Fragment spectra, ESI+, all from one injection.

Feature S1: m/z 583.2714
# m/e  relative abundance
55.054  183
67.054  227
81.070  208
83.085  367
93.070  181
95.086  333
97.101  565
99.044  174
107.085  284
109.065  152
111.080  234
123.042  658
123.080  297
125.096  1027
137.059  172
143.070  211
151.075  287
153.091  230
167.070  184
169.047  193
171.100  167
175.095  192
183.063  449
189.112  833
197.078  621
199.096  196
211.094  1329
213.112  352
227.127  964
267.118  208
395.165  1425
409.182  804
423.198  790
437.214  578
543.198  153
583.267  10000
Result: Mass differences fit C6H10O4 to 437.214. By mass alone: 143.070 C7H11O3+, 125.096 C8H13O+, 123.080 C8H11O+, 111.080 C7H11O+, 109.065 C7H9O+, 107.085 C8H11+, 99.044 C5H7O2+, 97.101 C7H13+, 95.086 C7H11+, 93.070 C7H9+, 83.085 C6H11+, 81.070 C6H9+, 67.054 C5H7+, 55.054 C4H7+. Retention 314 s.

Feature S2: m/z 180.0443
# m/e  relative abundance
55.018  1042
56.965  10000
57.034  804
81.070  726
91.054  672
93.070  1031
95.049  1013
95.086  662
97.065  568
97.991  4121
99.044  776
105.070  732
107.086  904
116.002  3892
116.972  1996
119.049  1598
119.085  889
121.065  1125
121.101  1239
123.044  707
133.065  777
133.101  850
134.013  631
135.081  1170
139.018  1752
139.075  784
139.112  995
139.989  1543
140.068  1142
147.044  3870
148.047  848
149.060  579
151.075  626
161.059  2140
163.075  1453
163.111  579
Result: By mass alone: 105.070 C8H9+, 97.065 C6H9O+, 57.034 C3H5O+, 55.018 C3H3O+. Retention 315 s.

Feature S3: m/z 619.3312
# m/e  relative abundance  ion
55.055  686  C4H7+
59.049  816  C3H7O+
67.054  623  C5H7+
81.070  1117  C6H9+
83.086  970  C6H11+
93.070  578  C7H9+
95.085  1082  C7H11+
97.101  3187  C7H13+
107.085  1175  C8H11+
123.080  3126  C8H11O+
125.096  5188  C8H13O+
135.080  619  C9H11O+
141.091  787  C8H13O2+
143.107  641  C8H15O2+
151.075  3187  C9H11O2+
153.091  972  C9H13O2+
169.086  603  C9H13O3+
171.101  833  C9H15O3+
187.096  552  C9H15O4+
189.112  5537  C9H17O4+
225.112  1455  C12H17O4+
227.128  10000  C12H19O4+
228.131  871
243.122  540  C12H19O5+
245.138  2723  C12H21O5+
377.194  522
395.206  1612  C21H31O7+
397.223  1528  C21H33O7+
413.217  3769  C21H33O8+
415.233  2940  C21H35O8+
431.227  1612  C21H35O9+
547.286  542
561.342  523
565.295  724
583.307  1240
601.312  811
Result: Ion formula probably C30H51O13+. Retention 315 s.

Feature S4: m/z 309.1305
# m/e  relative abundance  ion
81.070  591  C6H9+
91.054  529  C7H7+
93.070  742  C7H9+
95.049  524  C6H7O+
95.085  527  C7H11+
99.044  578  C5H7O2+
105.070  1031  C8H9+
107.049  2659  C7H7O+
107.085  603  C8H11+
109.065  590  C7H9O+
119.085  620  C9H11+
131.049  803  C9H7O+
131.085  594  C10H11+
133.065  2725  C9H9O+
135.080  590  C9H11O+
137.060  3589  C8H9O2+
147.044  961  C9H7O2+
147.080  1193  C10H11O+
149.060  539  C9H9O2+
157.065  689  C11H9O+
161.060  2134  C10H9O2+
162.067  3679  C10H10O2+•
163.075  1063  C10H11O2+
171.080  611  C12H11O+
175.075  536  C11H11O2+
185.096  1199  C13H13O+
207.081  531
229.086  1121
235.075  2759
249.127  892
255.101  1154
267.102  1439
273.185  918
277.122  1284
291.195  1500
309.132  10000  C14H22NaO6+ precursor
Result: Tentatively C=C(C)C(=O)OCCOCCOCCOC(=O)C(=C)C (C14H22O6, [M+Na]+). This ion alone may not settle the call. Estimated probability 0.52. Retention 316 s.

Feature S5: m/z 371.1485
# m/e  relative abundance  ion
55.055  2083  C4H7+
57.034  1305  C3H5O+
67.054  4695  C5H7+
69.070  1300  C5H9+
71.049  1442  C4H7O+
79.054  1778  C6H7+
81.070  3199  C6H9+
83.086  2136  C6H11+
93.070  1755  C7H9+
95.049  1821  C6H7O+
95.085  3449  C7H11+
97.101  2870  C7H13+
107.086  2544  C8H11+
109.065  1408  C7H9O+
109.101  6770  C8H13+
111.080  1507  C7H11O+
121.101  1168  C9H13+
123.080  1218  C8H11O+
125.096  3376  C8H13O+
129.070  1116  C10H9+
137.060  1574  C8H9O2+
149.060  1572  C9H9O2+
155.143  7434
157.065  2177  C11H9O+
167.070  3991  C9H11O3+
167.106  2846  C10H15O2+
173.118  2302  C9H17O3+
177.055  5533  C10H9O3+
181.050  2457  C9H9O4+
189.091  3361  C12H13O2+
199.133  1363
217.086  2390  C13H13O3+
229.143  1273
293.118  1154  C19H17O3+
321.112  1677  C20H17O4+
371.147  10000  C21H23O6+ precursor
Result: Ion formula probably C21H23O6+. Estimated probability 0.77. Retention 316 s.

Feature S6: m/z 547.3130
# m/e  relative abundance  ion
55.055  2169  C4H7+
67.054  1063  C5H7+
69.070  1699  C5H9+
79.054  1133  C6H7+
83.085  8311  C6H11+
93.070  1153  C7H9+
97.101  5405  C7H13+
107.086  1960  C8H11+
111.080  5220  C7H11O+
125.096  8518  C8H13O+
129.091  3428  C7H13O2+
139.075  1671  C8H11O2+
143.070  3197  C7H11O3+
143.107  1558  C8H15O2+
153.091  1186  C9H13O2+
157.086  2834  C8H13O3+
161.081  1260  C7H13O4+
171.102  1175  C9H15O3+
175.096  10000  C8H15O4+
189.112  7964  C9H17O4+
199.096  1819  C10H15O4+
213.112  8597  C11H17O4+
227.128  8237  C12H19O4+
231.122  3265  C11H19O5+
245.138  3808  C12H21O5+
341.196  3177  C18H29O6+
355.211  3947  C19H31O6+
359.207  2674  C18H31O7+
369.228  2049  C20H33O6+
373.222  4644  C19H33O7+
383.205  1162  C20H31O7+
387.203  2885
387.242  1459
401.217  2907  C20H33O8+
511.290  3646  C27H43O9+
529.301  3951  C27H45O10+
Result: Ion formula probably C27H47O11+. Retention 317 s.

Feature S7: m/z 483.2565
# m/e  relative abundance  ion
59.049  271  C3H7O+
71.049  320  C4H7O+
81.070  302  C6H9+
83.049  221  C5H7O+
83.086  201  C6H11+
85.065  222  C5H9O+
93.070  318  C7H9+
95.085  398  C7H11+
97.065  240  C6H9O+
97.101  317  C7H13+
99.044  601  C5H7O2+
101.060  1087  C5H9O2+
107.086  444  C8H11+
109.065  256  C7H9O+
109.101  267  C8H13+
111.080  201  C7H11O+
119.085  245  C9H11+
121.101  294  C9H13+
123.041  269  C5H8NaO2+
125.096  647  C8H13O+
127.111  219  C8H15O+
133.101  352  C10H13+
135.117  204  C10H15+
139.112  259  C9H15O+
149.096  221  C10H13O+
151.112  223  C10H15O+
163.112  200  C11H15O+
165.091  233  C10H13O2+
189.112  368  C9H17O4+
211.094  839  C9H16NaO4+
239.126  876  C11H20NaO4+
245.138  228  C12H21O5+
267.120  576  C12H20NaO5+
295.151  688  C14H24NaO5+
437.215  541  C21H34NaO8+
483.257  10000  C23H40NaO9+ precursor
Result: Ion formula probably C23H40NaO9+. Retention 317 s.

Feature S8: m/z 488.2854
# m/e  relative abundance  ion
55.054  355
59.049  357
67.054  411  C5H7+
71.049  327
81.070  550  C6H9+
83.049  334
83.086  415  C6H11+
93.070  671  C7H9+
95.049  409  C6H7O+
95.085  820  C7H11+
97.101  746  C7H13+
99.044  540  C5H7O2+
107.086  955  C8H11+
109.065  426  C7H9O+
109.101  576  C8H13+
119.086  490  C9H11+
121.101  546  C9H13+
125.096  1904  C8H13O+
127.111  339
133.101  375
135.080  331
135.117  1111  C10H15+
137.096  326
143.107  359
145.101  596  C11H13+
149.096  440  C10H13O+
153.091  382
163.112  2001  C11H15O+
181.122  618  C11H17O2+
189.112  1407  C9H17O4+
227.128  10000  C12H19O4+
228.131  629
245.138  2817  C12H21O5+
283.153  1206  C15H23O5+
453.248  3979  C24H37O8+
454.251  576
Result: Ion C24H42NO9+, likely [M+NH4]+ of C24H38O9; structure open. This ion alone may not settle the call. Estimated probability 0.71. Retention 317 s.

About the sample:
Source given for the study: built environment
Instrument: Q Exactive
Sample metadata: extract: 50% ethanol; setting: teaching building; material: metal surface swab; surface location: water_fountain; method: C18 positive ESI Q Exactive Plus
Data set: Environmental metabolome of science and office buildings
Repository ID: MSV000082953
